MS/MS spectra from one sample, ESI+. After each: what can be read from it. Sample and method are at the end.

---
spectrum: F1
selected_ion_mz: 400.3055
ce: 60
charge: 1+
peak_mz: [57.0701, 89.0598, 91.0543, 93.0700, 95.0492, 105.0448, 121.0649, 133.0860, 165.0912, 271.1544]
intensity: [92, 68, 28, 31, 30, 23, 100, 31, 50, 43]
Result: Likely Triton X-45(n=4), CC(C)(C)CC(C)(C)c1ccc(OCCOCCOCCOCCO)cc1 (C22H38O5, [M+NH4]+). Class: Benzene and substituted derivatives. Eluted at 9.9 min.
Peaks:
  57.0701 = C4H9+ from *C(C)(C)C
  91.0543 = C7H7+
  93.0700 = C7H9+
  95.0492 = C6H7O+
  121.0649 = C8H9O+
  165.0912 = C10H13O2+
  271.1544 = C14H23O5+ from *c1ccc(OCCOCCOCCOCCO)cc1
Possible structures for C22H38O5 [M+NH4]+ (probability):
  Triton X-45(n=4), CC(C)(C)CC(C)(C)c1ccc(OCCOCCOCCOCCO)cc1: 0.77
  not listed: 0.23

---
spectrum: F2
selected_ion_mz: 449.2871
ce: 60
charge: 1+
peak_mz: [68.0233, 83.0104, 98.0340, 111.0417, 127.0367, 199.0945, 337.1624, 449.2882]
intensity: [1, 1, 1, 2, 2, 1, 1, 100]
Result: Tentatively CC(C)(C)CC(C)(C)c1ccc(OCCOCCOCCOCCOCCO)cc1 (C24H42O6, [M+Na]+). Eluted at 9.9 min.
Peaks:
  83.0104 = C2H4NaO2+
  111.0417 = C4H8NaO2+
  127.0367 = C4H8NaO3+
  199.0945 = C8H16NaO4+
  337.1624 = C16H26NaO6+
  449.2882 = C24H42NaO6+ precursor
Possible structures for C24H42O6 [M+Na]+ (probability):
  CC(C)(C)CC(C)(C)c1ccc(OCCOCCOCCOCCOCCO)cc1: 0.68
  not listed: 0.32

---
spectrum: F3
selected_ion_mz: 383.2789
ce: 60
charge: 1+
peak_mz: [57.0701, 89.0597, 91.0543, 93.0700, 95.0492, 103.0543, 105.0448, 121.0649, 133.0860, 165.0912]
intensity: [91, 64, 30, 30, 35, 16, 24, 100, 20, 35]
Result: Likely Triton X-45(n=4), CC(C)(C)CC(C)(C)c1ccc(OCCOCCOCCOCCO)cc1 (C22H38O5, [M+H]+). Eluted at 9.9 min.
Peaks:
  57.0701 = C4H9+ from *C(C)(C)C
  91.0543 = C7H7+
  93.0700 = C7H9+
  95.0492 = C6H7O+
  103.0543 = C8H7+
  121.0649 = C8H9O+
  165.0912 = C10H13O2+
Possible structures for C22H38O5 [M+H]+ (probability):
  Triton X-45(n=4), CC(C)(C)CC(C)(C)c1ccc(OCCOCCOCCOCCO)cc1: 0.75
  not listed: 0.25

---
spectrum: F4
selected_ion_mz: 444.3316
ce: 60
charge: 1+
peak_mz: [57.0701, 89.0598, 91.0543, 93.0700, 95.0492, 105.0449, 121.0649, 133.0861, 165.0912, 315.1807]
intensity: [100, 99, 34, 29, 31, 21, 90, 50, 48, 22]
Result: Likely CC(C)(C)CC(C)(C)c1ccc(OCCOCCOCCOCCOCCO)cc1 (C24H42O6, [M+NH4]+). Eluted at 9.9 min.
Peaks:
  57.0701 = C4H9+ from *C(C)(C)C
  91.0543 = C7H7+
  93.0700 = C7H9+
  95.0492 = C6H7O+
  121.0649 = C8H9O+
  165.0912 = C10H13O2+
  315.1807 = C16H27O6+ from *c1ccc(OCCOCCOCCOCCOCCO)cc1
Possible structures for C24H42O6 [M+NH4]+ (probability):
  CC(C)(C)CC(C)(C)c1ccc(OCCOCCOCCOCCOCCO)cc1: 0.73
  not listed: 0.27

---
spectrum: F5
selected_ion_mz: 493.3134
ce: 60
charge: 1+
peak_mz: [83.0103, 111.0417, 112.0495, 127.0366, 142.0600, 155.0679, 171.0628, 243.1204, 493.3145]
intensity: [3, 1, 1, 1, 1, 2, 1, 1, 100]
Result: Tentatively CC(C)(C)CC(C)(C)c1ccc(OCCOCCOCCOCCOCCOCCO)cc1 (C26H46O7, [M+Na]+). Eluted at 9.9 min.
Peaks:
  83.0103 = C2H4NaO2+
  111.0417 = C4H8NaO2+
  127.0366 = C4H8NaO3+
  155.0679 = C6H12NaO3+
  171.0628 = C6H12NaO4+
  243.1204 = C10H20NaO5+
  493.3145 = C26H46NaO7+ precursor
Possible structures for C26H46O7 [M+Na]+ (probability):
  CC(C)(C)CC(C)(C)c1ccc(OCCOCCOCCOCCOCCOCCO)cc1: 0.68
  not listed: 0.32

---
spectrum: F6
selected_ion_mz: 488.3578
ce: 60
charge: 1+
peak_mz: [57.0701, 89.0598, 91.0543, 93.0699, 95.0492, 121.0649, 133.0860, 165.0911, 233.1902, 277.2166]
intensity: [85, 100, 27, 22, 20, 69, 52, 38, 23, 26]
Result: Likely CC(C)(C)CC(C)(C)c1ccc(OCCOCCOCCOCCOCCOCCO)cc1 (C26H46O7, [M+NH4]+). Class: Benzene and substituted derivatives. Eluted at 9.9 min.
Peaks:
  57.0701 = C4H9+ from *C(C)(C)C
  91.0543 = C7H7+
  93.0699 = C7H9+
  95.0492 = C6H7O+
  121.0649 = C8H9O+
  165.0911 = C10H13O2+
  233.1902 = C16H25O+ from *CCOc1ccc(C(C)(C)CC(C)(C)C)cc1
Possible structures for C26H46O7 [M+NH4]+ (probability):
  CC(C)(C)CC(C)(C)c1ccc(OCCOCCOCCOCCOCCOCCO)cc1: 0.75
  not listed: 0.25

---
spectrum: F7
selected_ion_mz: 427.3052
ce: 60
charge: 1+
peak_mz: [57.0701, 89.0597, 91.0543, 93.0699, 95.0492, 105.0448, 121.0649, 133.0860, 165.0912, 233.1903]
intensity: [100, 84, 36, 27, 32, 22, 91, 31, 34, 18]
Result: Tentatively CC(C)(C)CC(C)(C)c1ccc(OCCOCCOCCOCCOCCO)cc1 (C24H42O6, [M+H]+). Eluted at 9.9 min.
Peaks:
  57.0701 = C4H9+
  91.0543 = C7H7+
  93.0699 = C7H9+
  95.0492 = C6H7O+
  121.0649 = C8H9O+
  165.0912 = C10H13O2+
  233.1903 = C16H25O+
Possible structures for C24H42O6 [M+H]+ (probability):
  CC(C)(C)CC(C)(C)c1ccc(OCCOCCOCCOCCOCCO)cc1: 0.67
  not listed: 0.33

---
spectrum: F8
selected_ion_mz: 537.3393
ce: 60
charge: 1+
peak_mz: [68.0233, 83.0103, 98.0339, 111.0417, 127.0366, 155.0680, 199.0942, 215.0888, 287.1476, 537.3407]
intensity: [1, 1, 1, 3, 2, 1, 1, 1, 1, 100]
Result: Ion C28H50NaO8+, likely [M+Na]+ of C28H50O8; structure open. Eluted at 9.9 min.
Peaks:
  83.0103 = C2H4NaO2+
  111.0417 = C4H8NaO2+
  127.0366 = C4H8NaO3+
  155.0680 = C6H12NaO3+
  199.0942 = C8H16NaO4+
  215.0888 = C8H16NaO5+
  287.1476 = C12H24NaO6+
  537.3407 = C28H50NaO8+ precursor
Possible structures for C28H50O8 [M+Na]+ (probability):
  CC(C)(C)CC(C)(C)c1ccc(OCCOCCOCCOCCOCCOCCOCCO)cc1: 0.47
  CCCCCCCCc1ccc(OCCOCCOCCOCCOCCOCCOCCO)cc1: 0.09
  not listed: 0.44

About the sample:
Species: Cormus domestica
Instrument: Thermo Q Exactive Orbitrap
Preparation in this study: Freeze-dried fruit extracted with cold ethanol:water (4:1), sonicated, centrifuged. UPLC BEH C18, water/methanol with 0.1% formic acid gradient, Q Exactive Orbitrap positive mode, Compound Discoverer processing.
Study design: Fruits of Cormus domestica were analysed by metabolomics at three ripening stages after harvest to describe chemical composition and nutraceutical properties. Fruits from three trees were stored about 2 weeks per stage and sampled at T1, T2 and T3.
Sample metadata: time: T1 (harvest ripening stage 1); method: positive mode, data-dependent top5 MS2; extract: ethanol:water 4:1; material: fruit
Dataset: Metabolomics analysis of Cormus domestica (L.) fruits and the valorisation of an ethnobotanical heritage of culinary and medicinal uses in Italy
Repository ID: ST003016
